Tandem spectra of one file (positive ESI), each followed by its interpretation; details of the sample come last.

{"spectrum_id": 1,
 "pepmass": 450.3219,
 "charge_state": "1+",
 "peak_list": [[60.045, 49], [107.086, 2], [109.102, 3], [121.102, 6, "C9H13+"], [133.102, 3], [147.117, 3], [159.117, 7, "C12H15+"], [213.165, 7, "C16H21+"], [221.154, 2], [227.179, 3], [241.196, 2], [247.169, 3], [255.175, 2], [261.185, 2], [285.222, 3], [313.217, 2], [319.243, 6, "C24H31+ (C2H13NO5 lost)"], [337.254, 52, "C24H33O+ (C2H11NO4 lost)"], [338.259, 2], [355.264, 100, "C24H35O2+ (C2H9NO3 lost)"], [356.268, 3], [373.276, 12, "C24H37O3+ (C2H7NO2 lost)"]]}
-> Best ion formula, uncertain: C26H44NO5+. Class: Steroids and steroid derivatives. RT = 16.2 min

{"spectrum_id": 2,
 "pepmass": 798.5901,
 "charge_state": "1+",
 "peak_list": [[159.117, 1], [213.164, 1], [313.218, 1], [319.243, 4, "C24H31+"], [337.253, 29, "C24H33O+"], [353.247, 1], [355.264, 100, "C24H35O2+"], [356.266, 4], [373.274, 38, "C24H37O3+"], [408.311, 9, "C24H42NO4+"]]}
-> Best ion formula, uncertain: C48H80NO8+. This ion alone may not settle the call. RT = 16.2 min

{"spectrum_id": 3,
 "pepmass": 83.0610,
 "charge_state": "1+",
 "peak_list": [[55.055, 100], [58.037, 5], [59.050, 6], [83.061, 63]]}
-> Composition C4H7N2+; not identified further. A better scan would help confirm this. RT = 16.3 min

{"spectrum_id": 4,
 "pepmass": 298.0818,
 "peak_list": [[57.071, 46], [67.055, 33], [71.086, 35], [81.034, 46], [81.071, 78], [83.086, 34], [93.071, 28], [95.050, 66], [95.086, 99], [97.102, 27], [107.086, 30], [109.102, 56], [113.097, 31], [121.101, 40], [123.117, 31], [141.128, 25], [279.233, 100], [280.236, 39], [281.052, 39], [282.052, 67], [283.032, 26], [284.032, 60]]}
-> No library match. Formula: undetermined. Low-mass fragments fit 107.086 C8H11+, 97.102 C7H13+, 95.086 C7H11+, 95.050 C6H7O+, 93.071 C7H9+, 83.086 C6H11+, 81.071 C6H9+, 81.034 C5H5O+, 71.086 C5H11+, 67.055 C5H7+, 57.071 C4H9+. RT = 16.3 min

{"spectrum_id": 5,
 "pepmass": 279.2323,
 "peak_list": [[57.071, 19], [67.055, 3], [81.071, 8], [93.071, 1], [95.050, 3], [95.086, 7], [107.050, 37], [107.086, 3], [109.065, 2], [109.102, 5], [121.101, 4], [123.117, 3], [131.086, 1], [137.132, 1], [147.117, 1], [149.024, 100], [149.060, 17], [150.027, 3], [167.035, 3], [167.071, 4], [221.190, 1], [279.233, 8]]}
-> Composition C18H31O2+; not identified further. A better scan would help confirm this. Some main peaks are unassigned, so the spectrum may be mixed. RT = 16.3 min

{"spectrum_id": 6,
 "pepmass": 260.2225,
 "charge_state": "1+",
 "peak_list": [[67.055, 6, "C5H7+ (C9H23NO3 lost)"], [69.071, 4], [81.071, 28, "C6H9+ (C8H21NO3 lost)"], [83.086, 14, "C6H11+ (C8H19NO3 lost)"], [95.086, 48, "C7H11+ (C7H19NO3 lost)"], [97.102, 38, "C7H13+ (C7H17NO3 lost)"], [107.086, 4, "C8H11+ (C6H19NO3 lost)"], [109.102, 61, "C8H13+ (C6H17NO3 lost)"], [111.006, 3], [119.086, 4], [121.101, 5, "C9H13+ (C5H17NO3 lost)"], [123.117, 34, "C9H15+ (C5H15NO3 lost)"], [133.101, 5, "C10H13+ (C4H17NO3 lost)"], [137.133, 5, "C10H17+ (C4H13NO3 lost)"], [161.095, 4], [179.107, 4], [179.180, 45, "C13H23+ (CH7NO3 lost)"], [189.164, 46, "C14H21+ (H9NO3 lost)"], [207.175, 49, "C14H23O+ (2 H2O + NH3 lost)"], [225.185, 4, "C14H25O2+ (H2O + NH3 lost)"], [245.108, 100], [246.112, 5]]}
-> Likely formula C14H26O3 ([M+NH4]+, ion C14H30NO3+). RT = 16.3 min

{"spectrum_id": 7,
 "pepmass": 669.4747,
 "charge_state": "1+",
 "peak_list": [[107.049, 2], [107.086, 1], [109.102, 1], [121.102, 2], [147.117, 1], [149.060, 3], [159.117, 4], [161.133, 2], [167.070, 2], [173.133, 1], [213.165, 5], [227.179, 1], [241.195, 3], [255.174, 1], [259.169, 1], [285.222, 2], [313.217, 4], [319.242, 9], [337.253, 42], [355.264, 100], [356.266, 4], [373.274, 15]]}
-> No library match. Candidate ion formulas, none certain: C41H65O7+ 0.54. The first would be C41H64O7 as [M+H]+. If C41H65O7+: fragments: 373.274 C24H37O3+, 355.264 C24H35O2+, 337.253 C24H33O+, 319.242 C24H31+, 313.217 C21H29O2+, 213.165 C16H21+. RT = 16.3 min

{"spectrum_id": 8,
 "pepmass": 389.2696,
 "peak_list": [[81.071, 23, "C6H9+"], [107.086, 10, "C8H11+"], [109.065, 10, "C7H9O+"], [109.102, 10, "C8H13+"], [123.081, 10, "C8H11O+"], [133.102, 9, "C10H13+"], [135.081, 8, "C9H11O+"], [147.117, 20, "C11H15+"], [161.133, 11, "C12H17+"], [167.056, 10], [217.162, 9], [223.064, 30], [225.042, 25], [233.154, 31, "C15H21O2+ (C9H16O2 lost)"], [271.170, 14, "C18H23O2+ (C6H14O2 lost)"], [289.181, 100, "C18H25O3+ (C6H12O lost)"], [299.062, 27], [325.252, 38, "C23H33O+ (CH2O2 + H2O lost)"], [335.238, 45, "C24H31O+ (3 H2O lost)"], [353.249, 99, "C24H33O2+ (2 H2O lost)"], [371.259, 64, "C24H35O3+ (H2O lost)"], [389.273, 38, "C24H37O4+ (precursor)"]]}
-> Likely formula C24H36O4 ([M+H]+, ion C24H37O4+). Class: Steroids and steroid derivatives. RT = 16.4 min.
Chance of each structure for C24H36O4 [M+H]+: 0.37 3,12-Diketocholanic acid, CC(CCC(=O)O)C1CCC2C3CCC4CC(=O)CCC4(C)C3CC(=O)C12C; 0.16 7alpha-hydroxy-3-oxochol-4-en-24-oate, CC(CCC(=O)O)C1CCC2C3C(O)CC4=CC(=O)CCC4(C)C3CCC12C; 0.10 3,6-Diketocholanic acid, CC(CCC(=O)O)C1CCC2C3CC(=O)C4CC(=O)CCC4(C)C3CCC12C; 0.03 CC(CCC(=O)O)C1CCC2C3C(=O)CC4CCCCC4(C)C3C(=O)CC12C; 0.34 none of these

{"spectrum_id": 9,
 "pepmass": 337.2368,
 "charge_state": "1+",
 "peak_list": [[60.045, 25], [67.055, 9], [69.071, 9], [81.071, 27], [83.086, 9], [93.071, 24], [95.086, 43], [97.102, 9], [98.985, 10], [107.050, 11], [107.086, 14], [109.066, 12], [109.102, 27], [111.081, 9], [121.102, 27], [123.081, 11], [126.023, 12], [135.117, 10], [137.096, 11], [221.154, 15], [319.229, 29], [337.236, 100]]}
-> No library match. Formula: undetermined. Low-mass fragments fit 135.117 C10H15+, 121.102 C9H13+, 109.102 C8H13+, 109.066 C7H9O+, 107.086 C8H11+, 107.050 C7H7O+, 97.102 C7H13+, 95.086 C7H11+, 93.071 C7H9+, 83.086 C6H11+, 81.071 C6H9+, 69.071 C5H9+, 67.055 C5H7+, 60.045 C2H6NO+. RT = 16.4 min

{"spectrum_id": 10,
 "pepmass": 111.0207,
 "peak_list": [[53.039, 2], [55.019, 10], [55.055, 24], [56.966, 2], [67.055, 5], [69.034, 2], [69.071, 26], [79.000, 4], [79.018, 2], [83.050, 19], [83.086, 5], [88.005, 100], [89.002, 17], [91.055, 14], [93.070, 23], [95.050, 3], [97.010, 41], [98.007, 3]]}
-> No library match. Formula: undetermined. Low-mass fragments fit 55.019 C3H3O+. RT = 16.4 min

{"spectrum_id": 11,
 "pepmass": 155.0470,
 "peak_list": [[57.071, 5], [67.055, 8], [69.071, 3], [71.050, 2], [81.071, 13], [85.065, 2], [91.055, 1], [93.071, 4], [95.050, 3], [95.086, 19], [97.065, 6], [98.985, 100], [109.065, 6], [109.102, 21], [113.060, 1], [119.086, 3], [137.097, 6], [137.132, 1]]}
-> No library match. Candidate ion formulas, none certain: C4H12O4P+ 0.41. Precursor loses C4H8 to 98.985. Low-mass fragments fit 67.055 C5H7+. RT = 16.4 min

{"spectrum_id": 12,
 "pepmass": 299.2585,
 "peak_list": [[57.071, 44, "C4H9+"], [67.055, 27, "C5H7+"], [69.071, 46, "C5H9+"], [71.087, 57, "C5H11+"], [81.071, 71, "C6H9+"], [83.086, 60, "C6H11+"], [89.060, 46], [93.071, 35, "C7H9+"], [95.086, 100, "C7H11+"], [97.102, 57, "C7H13+"], [107.086, 28, "C8H11+ (C10H24O3 lost)"], [109.102, 59, "C8H13+ (C10H22O3 lost)"], [111.118, 22, "C8H15+ (C10H20O3 lost)"], [119.086, 22, "C9H11+ (C9H24O3 lost)"], [121.102, 33, "C9H13+ (C9H22O3 lost)"], [123.081, 23, "C8H11O+ (C10H24O2 lost)"], [123.117, 35, "C9H15+ (C9H20O3 lost)"], [133.086, 31], [133.102, 26, "C10H13+ (C8H22O3 lost)"], [141.128, 30, "C9H17O+ (C9H18O2 lost)"], [155.143, 40, "C10H19O+ (C8H16O2 lost)"], [263.238, 24, "C18H31O+ (2 H2O lost)"]]}
-> Likely formula C18H34O3 ([M+H]+, ion C18H35O3+). RT = 16.4 min

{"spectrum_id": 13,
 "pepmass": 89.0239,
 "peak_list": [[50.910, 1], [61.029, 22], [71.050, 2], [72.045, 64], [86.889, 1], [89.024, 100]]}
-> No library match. Formula: undetermined. Precursor loses CO to 61.029. Low-mass fragments fit 61.029 C2H5O2+. RT = 16.4 min

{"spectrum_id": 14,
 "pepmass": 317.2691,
 "peak_list": [[57.071, 42, "C4H9+"], [67.055, 24, "C5H7+"], [69.071, 43, "C5H9+"], [71.086, 34, "C5H11+"], [81.071, 77, "C6H9+"], [83.086, 60, "C6H11+"], [93.071, 23, "C7H9+"], [95.086, 71, "C7H11+"], [97.102, 91, "C7H13+"], [107.086, 34, "C8H11+"], [109.102, 66, "C8H13+"], [111.118, 27, "C8H15+"], [119.086, 30, "C9H11+ (C9H26O4 lost)"], [121.102, 23, "C9H13+ (C9H24O4 lost)"], [123.117, 30, "C9H15+ (C9H22O4 lost)"], [133.101, 51, "C10H13+ (C8H24O4 lost)"], [147.117, 35, "C11H15+ (C7H22O4 lost)"], [155.143, 23, "C10H19O+ (C8H18O3 lost)"], [161.133, 23, "C12H17+ (C6H20O4 lost)"], [245.227, 28, "C18H29+ (H8O4 lost)"], [253.195, 39], [299.201, 100]]}
-> Composition C18H37O4+; not identified further. Class: Fatty Acyls. RT = 16.4 min

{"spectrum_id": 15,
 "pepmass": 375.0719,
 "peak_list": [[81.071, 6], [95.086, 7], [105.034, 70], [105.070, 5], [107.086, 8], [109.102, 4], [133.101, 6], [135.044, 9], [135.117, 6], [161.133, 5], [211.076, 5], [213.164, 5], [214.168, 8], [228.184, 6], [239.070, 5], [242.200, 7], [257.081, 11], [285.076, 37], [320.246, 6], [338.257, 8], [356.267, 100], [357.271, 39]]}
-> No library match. Formula: undetermined. Low-mass fragments fit 135.117 C10H15+, 133.101 C10H13+, 107.086 C8H11+, 95.086 C7H11+, 81.071 C6H9+. RT = 16.5 min

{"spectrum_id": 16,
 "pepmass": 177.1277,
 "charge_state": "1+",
 "peak_list": [[54.005, 5], [59.050, 51, "C3H7O+ (C9H10 lost)"], [81.071, 16, "C6H9+ (C6H8O lost)"], [93.071, 13, "C7H9+ (C5H8O lost)"], [95.086, 11, "C7H11+ (C5H6O lost)"], [105.071, 9, "C8H9+ (C4H8O lost)"], [107.086, 17, "C8H11+ (C4H6O lost)"], [117.035, 7], [117.071, 28, "C9H9+ (C3H8O lost)"], [119.086, 15, "C9H11+ (C3H6O lost)"], [121.102, 34, "C9H13+ (C3H4O lost)"], [131.086, 14, "C10H11+ (C2H6O lost)"], [135.117, 16, "C10H15+ (C2H2O lost)"], [145.029, 54], [149.023, 63], [159.117, 37, "C12H15+ (H2O lost)"], [177.128, 100, "C12H17O+ (precursor)"]]}
-> Composition C12H17O+; not identified further. RT = 16.5 min

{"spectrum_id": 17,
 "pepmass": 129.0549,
 "peak_list": [[55.019, 9, "C3H3O+ (C3H6O2 lost)"], [55.055, 63, "C4H7+ (C2H2O3 lost)"], [57.071, 3], [59.050, 8, "C3H7O+ (C3H2O2 lost)"], [67.055, 3], [69.034, 12, "C4H5O+ (C2H4O2 lost)"], [69.071, 83], [71.050, 30, "C4H7O+ (C2H2O2 lost)"], [71.086, 2], [73.029, 2], [73.066, 9, "C4H9O+ (C2O2 lost)"], [83.050, 21, "C5H7O+ (CH2O2 lost)"], [83.086, 100], [84.090, 2], [87.045, 3], [87.081, 4], [93.071, 12], [101.060, 5, "C5H9O2+ (CO lost)"], [111.045, 29, "C6H7O2+ (H2O lost)"], [111.081, 46], [111.117, 3], [129.055, 3, "C6H9O3+ (precursor)"]]}
-> Composition C6H9O3+; not identified further. RT = 16.5 min

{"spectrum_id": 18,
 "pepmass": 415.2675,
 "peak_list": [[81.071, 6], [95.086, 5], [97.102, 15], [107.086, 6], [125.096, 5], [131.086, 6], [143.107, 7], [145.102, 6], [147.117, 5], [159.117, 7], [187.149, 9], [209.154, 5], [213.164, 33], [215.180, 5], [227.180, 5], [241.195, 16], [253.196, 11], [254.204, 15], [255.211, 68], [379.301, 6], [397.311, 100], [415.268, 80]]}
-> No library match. Formula: undetermined. Low-mass fragments fit 159.117 C12H15+, 145.102 C11H13+, 131.086 C10H11+, 107.086 C8H11+, 97.102 C7H13+, 95.086 C7H11+, 81.071 C6H9+. RT = 16.6 min

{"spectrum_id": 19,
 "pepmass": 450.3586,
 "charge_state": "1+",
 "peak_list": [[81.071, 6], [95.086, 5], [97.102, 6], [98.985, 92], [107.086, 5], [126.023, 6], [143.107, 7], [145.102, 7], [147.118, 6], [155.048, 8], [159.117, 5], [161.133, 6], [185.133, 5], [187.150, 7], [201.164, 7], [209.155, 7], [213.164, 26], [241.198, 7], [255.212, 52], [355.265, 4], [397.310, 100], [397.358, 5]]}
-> Composition C27H48NO4+; not identified further. Some main peaks are unassigned, so the spectrum may be mixed. RT = 16.6 min

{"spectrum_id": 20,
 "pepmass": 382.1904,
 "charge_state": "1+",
 "peak_list": [[67.055, 3], [69.071, 2], [71.050, 7, "C4H7O+"], [81.071, 2], [95.086, 6, "C7H11+"], [98.985, 13], [99.045, 14, "C5H7O2+"], [108.012, 2], [119.086, 6, "C9H11+"], [121.102, 3], [126.022, 100, "C2H8NO3S+"], [137.060, 2], [137.097, 2], [164.038, 3], [175.149, 5, "C13H19+"], [180.103, 7, "C10H14NO2+"], [192.033, 6, "C6H10NO4S+ (C10H22O3 lost)"], [193.160, 2], [203.142, 2], [206.049, 32, "C7H12NO4S+ (C9H20O3 lost)"], [221.154, 13, "C14H21O2+ (C2H11NO5S lost)"], [224.059, 11, "C7H14NO5S+ (C9H18O2 lost)"]]}
-> Likely formula C16H31NO7S ([M+H]+, ion C16H32NO7S+). Class: Fatty Acyls. RT = 16.7 min.
Chance of each structure for C16H31NO7S [M+H]+: 0.05 CCC(O)C(O)CCCC(=O)CCCCCC(=O)NCCS(=O)(=O)O (in silico); 0.05 CCC(CCCCO)COC(=O)CCCCC(=O)NCCS(=O)(=O)O (in silico); 0.03 CC(C)(CO)COC(=O)CCCCCCCC(=O)NCCS(=O)(=O)O (in silico); 0.87 none of these

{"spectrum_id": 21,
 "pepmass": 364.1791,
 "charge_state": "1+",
 "peak_list": [[67.055, 7, "C5H7+"], [71.050, 6, "C4H7O+"], [81.071, 6, "C6H9+"], [95.086, 9, "C7H11+"], [99.045, 6, "C5H7O2+"], [105.070, 9, "C8H9+"], [107.086, 6, "C8H11+"], [109.102, 9, "C8H13+"], [119.086, 20, "C9H11+"], [126.022, 100, "C2H8NO3S+"], [133.101, 8, "C10H13+"], [137.059, 7, "C8H9O2+"], [140.071, 9, "C7H10NO2+"], [161.133, 14, "C12H17+"], [175.149, 28, "C13H19+ (C3H11NO6S lost)"], [192.033, 18, "C6H10NO4S+ (C10H20O2 lost)"], [193.159, 17, "C13H21O+ (C3H9NO5S lost)"], [203.143, 18, "C14H19O+ (C2H11NO5S lost)"], [206.049, 20, "C7H12NO4S+ (C9H18O2 lost)"], [221.154, 35, "C14H21O2+ (C2H9NO4S lost)"], [251.047, 29], [252.050, 8]]}
-> Best ion formula, uncertain: C16H30NO6S+. This ion alone may not settle the call. RT = 16.7 min

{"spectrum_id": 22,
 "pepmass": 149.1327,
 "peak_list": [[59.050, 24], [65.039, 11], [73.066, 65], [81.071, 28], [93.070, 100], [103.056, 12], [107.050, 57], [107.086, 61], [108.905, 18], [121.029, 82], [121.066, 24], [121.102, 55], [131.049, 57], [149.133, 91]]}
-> Composition C11H17+; not identified further. RT = 16.7 min

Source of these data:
Sample origin: Mus musculus
MS platform: Q-Exactive
Study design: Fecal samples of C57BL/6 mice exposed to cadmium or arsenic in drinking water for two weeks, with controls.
Time: 2 weeks exposure
Material: feces
Medium: drinking water
Strain: C57BL/6
Method: nanoLC Q-Exactive positive DDA
Dataset: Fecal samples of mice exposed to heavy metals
